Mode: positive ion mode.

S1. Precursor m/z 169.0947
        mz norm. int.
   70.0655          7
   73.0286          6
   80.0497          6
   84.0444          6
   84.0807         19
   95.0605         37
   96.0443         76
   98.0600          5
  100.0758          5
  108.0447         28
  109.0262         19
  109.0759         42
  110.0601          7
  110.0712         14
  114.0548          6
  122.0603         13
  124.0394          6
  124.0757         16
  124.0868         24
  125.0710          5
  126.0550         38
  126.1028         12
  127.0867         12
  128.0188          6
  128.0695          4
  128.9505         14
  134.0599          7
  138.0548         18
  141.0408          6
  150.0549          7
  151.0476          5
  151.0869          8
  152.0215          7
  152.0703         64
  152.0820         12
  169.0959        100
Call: Tentative composition C8H13N2O2+. Eluted at 0.3 min.
Assigned peaks: 70.0655 C4H8N+ loss of C4H5NO2; 73.0286 C3H5O2+ loss of C5H8N2; 80.0497 C5H6N+ loss of C3H7NO2; 84.0444 C4H6NO+ loss of C4H7NO; 84.0807 C5H10N+ loss of C3H3NO2; 95.0605 C5H7N2+ loss of C3H6O2; 96.0443 C5H6NO+ loss of C3H7NO; 98.0600 C5H8NO+ loss of C3H5NO; 100.0758 C5H10NO+ loss of C3H3NO; 108.0447 C6H6NO+ loss of C2H7NO; 109.0759 C6H9N2+ loss of C2H4O2; 110.0601 C6H8NO+ loss of C2H5NO; 114.0548 C5H8NO2+ loss of C3H5N; 122.0603 C7H8NO+ loss of CH5NO; 124.0394 C6H6NO2+ loss of C2H7N; 124.0757 C7H10NO+ loss of CH3NO; 125.0710 C6H9N2O+ loss of C2H4O; 126.0550 C6H8NO2+ loss of C2H5N; 127.0867 C6H11N2O+ loss of C2H2O; 134.0599 C8H8NO+ loss of H2O + NH3; 138.0548 C7H8NO2+ loss of CH5N; 151.0869 C8H11N2O+ loss of H2O; 152.0703 C8H10NO2+ loss of NH3; 169.0959 precursor

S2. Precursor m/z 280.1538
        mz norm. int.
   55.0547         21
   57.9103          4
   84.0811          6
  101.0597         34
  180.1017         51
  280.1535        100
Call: Tentative composition C15H22NO4+. This scan alone may not settle the call. Eluted at 1.0 min.
Assigned peaks: 55.0547 C4H7+; 84.0811 C5H10N+; 101.0597 C5H9O2+; 180.1017 C10H14NO2+; 280.1535 precursor

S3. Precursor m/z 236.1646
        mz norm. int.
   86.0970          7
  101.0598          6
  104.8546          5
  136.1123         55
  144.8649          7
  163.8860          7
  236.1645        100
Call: Tentative composition C14H22NO2+. Eluted at 1.9 min.
Assigned peaks: 86.0970 C5H12N+; 101.0598 C5H9O2+; 136.1123 C9H14N+; 236.1645 precursor

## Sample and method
Species: Rattus norvegicus
Acquired on: Q Exactive
Study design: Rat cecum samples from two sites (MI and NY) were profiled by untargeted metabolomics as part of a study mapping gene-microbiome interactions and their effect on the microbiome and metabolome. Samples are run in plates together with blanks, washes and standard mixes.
Extract: 50% MeOH
Setting: site MI
Material: cecum
Method: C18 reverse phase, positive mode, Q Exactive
Study: CMI - SEED - Cecum Metabolomics
Tags: rat, cecum, SEED, CMI
